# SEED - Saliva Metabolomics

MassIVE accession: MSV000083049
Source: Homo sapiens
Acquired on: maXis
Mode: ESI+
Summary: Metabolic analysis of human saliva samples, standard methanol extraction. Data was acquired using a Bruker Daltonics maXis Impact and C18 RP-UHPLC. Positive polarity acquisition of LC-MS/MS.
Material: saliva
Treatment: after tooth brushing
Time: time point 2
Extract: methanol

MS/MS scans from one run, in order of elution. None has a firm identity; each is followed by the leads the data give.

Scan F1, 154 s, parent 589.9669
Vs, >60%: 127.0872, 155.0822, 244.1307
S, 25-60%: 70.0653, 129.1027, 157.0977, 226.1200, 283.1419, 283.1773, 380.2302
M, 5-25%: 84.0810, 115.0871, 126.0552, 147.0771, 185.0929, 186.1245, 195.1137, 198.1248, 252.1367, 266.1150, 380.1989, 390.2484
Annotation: Fragments with one fitting formula: 129.1027 C6H13N2O+, 127.0872 C6H11N2O+, 126.0552 C6H8NO2+, 115.0871 C5H11N2O+, 84.0810 C5H10N+, 70.0653 C4H8N+. Commonly read as 70.0653 (proline immonium), though other structures fit.

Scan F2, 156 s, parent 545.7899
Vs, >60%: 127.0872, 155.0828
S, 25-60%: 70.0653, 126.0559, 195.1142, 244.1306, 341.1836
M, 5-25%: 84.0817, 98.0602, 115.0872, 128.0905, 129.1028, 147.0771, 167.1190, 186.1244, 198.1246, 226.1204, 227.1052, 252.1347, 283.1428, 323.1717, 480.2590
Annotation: Fragments with one fitting formula: 129.1028 C6H13N2O+, 127.0872 C6H11N2O+, 115.0872 C5H11N2O+, 98.0602 C5H8NO+, 70.0653 C4H8N+. Commonly read as 70.0653 (proline immonium), though other structures fit.

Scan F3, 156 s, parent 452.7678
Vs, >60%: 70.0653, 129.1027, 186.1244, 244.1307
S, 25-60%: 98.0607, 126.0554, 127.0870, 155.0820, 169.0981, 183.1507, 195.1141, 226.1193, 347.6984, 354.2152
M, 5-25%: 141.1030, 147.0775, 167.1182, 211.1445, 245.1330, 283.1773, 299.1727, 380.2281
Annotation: Fragments with one fitting formula: 167.1182 C9H15N2O+, 141.1030 C7H13N2O+, 129.1027 C6H13N2O+, 127.0870 C6H11N2O+, 126.0554 C6H8NO2+, 98.0607 C5H8NO+, 70.0653 C4H8N+. Commonly read as 70.0653 (proline immonium), though other structures fit.

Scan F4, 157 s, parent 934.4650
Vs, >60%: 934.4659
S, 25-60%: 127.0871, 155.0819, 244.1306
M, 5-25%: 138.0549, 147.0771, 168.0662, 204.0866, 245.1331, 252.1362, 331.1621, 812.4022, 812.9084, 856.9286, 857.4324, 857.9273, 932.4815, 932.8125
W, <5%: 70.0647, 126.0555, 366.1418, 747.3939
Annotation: Fragments with one fitting formula: 168.0662 C8H10NO3+, 155.0819 C7H11N2O2+, 138.0549 C7H8NO2+, 127.0871 C6H11N2O+, 126.0555 C6H8NO2+, 70.0647 C4H8N+.

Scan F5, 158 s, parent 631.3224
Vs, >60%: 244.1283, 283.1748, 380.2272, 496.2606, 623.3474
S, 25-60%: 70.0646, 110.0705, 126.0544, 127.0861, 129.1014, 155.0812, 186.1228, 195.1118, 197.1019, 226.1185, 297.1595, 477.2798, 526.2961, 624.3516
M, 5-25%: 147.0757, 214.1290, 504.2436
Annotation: Fragments with one fitting formula: 147.0757 C5H11N2O3+, 70.0646 C4H8N+. Commonly read as 70.0646 (proline immonium), though other structures fit.

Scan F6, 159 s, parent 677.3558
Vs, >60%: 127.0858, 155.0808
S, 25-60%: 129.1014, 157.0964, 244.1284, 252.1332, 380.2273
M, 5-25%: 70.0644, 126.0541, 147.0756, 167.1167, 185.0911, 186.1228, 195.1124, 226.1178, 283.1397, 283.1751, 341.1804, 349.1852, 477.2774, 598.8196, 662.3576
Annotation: Fragments with one fitting formula: 70.0644 C4H8N+. Commonly read as 70.0644 (proline immonium), though other structures fit.

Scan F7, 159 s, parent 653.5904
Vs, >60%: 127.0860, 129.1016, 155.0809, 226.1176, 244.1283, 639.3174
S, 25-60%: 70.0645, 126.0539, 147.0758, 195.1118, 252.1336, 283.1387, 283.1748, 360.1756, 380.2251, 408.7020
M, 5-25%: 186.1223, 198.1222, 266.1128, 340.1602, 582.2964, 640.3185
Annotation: Fragments with one fitting formula: 147.0758 C5H11N2O3+, 70.0645 C4H8N+. Commonly read as 70.0645 (proline immonium), though other structures fit.

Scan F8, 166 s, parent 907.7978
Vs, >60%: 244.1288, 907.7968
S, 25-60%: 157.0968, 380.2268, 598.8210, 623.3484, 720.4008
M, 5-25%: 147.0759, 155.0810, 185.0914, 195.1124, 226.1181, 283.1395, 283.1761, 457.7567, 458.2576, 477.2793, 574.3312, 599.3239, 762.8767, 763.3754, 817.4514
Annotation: Fragments with one fitting formula: 147.0759 C5H11N2O3+.

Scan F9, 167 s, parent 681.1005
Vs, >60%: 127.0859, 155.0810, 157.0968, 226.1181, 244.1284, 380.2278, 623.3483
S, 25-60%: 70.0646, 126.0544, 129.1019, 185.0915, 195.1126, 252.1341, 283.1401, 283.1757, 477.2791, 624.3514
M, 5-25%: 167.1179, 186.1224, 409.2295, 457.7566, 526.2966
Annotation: Fragments with one fitting formula: 167.1179 C9H15N2O+, 70.0646 C4H8N+. Commonly read as 70.0646 (proline immonium), though other structures fit.

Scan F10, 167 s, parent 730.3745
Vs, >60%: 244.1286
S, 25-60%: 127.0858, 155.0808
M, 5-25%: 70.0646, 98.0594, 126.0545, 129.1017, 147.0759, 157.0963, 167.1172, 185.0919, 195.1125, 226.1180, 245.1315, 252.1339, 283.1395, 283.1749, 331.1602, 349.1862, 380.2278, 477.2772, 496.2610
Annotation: Fragments with one fitting formula: 147.0759 C5H11N2O3+, 70.0646 C4H8N+. Commonly read as 70.0646 (proline immonium), though other structures fit. Candidate ion formulas, none certain: C29H56N5O16+ 0.09.

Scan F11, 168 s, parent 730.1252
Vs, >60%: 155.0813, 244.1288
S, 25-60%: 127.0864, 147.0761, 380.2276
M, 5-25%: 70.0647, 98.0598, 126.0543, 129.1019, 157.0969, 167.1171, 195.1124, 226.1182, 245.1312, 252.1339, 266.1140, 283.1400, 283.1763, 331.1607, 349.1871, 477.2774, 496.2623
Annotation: Fragments with one fitting formula: 147.0761 C5H11N2O3+, 70.0647 C4H8N+. Commonly read as 70.0647 (proline immonium), though other structures fit.

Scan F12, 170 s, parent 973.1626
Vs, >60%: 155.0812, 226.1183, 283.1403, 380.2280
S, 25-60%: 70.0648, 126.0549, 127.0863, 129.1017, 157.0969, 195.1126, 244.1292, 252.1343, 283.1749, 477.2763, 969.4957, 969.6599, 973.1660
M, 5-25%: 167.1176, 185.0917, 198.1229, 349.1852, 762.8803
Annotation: Fragments with one fitting formula: 126.0549 C6H8NO2+, 70.0648 C4H8N+. Commonly read as 70.0648 (proline immonium), though other structures fit.

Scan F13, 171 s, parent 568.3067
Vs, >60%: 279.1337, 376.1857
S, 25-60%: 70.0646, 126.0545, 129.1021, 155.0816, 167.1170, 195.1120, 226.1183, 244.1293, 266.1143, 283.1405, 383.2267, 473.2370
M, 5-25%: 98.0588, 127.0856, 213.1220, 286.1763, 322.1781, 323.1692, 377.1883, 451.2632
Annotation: Fragments with one fitting formula: 155.0816 C7H11N2O2+, 70.0646 C4H8N+. Commonly read as 70.0646 (proline immonium), though other structures fit.

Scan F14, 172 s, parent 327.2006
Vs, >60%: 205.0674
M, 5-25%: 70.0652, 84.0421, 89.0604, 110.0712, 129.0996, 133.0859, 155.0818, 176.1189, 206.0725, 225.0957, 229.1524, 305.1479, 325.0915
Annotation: Fragments with one fitting formula: 133.0859 C6H13O3+, 110.0712 C5H8N3+, 89.0604 C4H9O2+, 70.0652 C4H8N+. Commonly read as 110.0712 (histidine immonium), 89.0604 (polyethylene glycol unit), though other structures fit.

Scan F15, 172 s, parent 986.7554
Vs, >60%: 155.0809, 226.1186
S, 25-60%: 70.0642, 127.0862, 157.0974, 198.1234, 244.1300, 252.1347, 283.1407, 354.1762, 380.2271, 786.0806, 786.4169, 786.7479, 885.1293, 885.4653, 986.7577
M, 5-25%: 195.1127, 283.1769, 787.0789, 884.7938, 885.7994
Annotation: Fragments with one fitting formula: 157.0974 C7H13N2O2+.
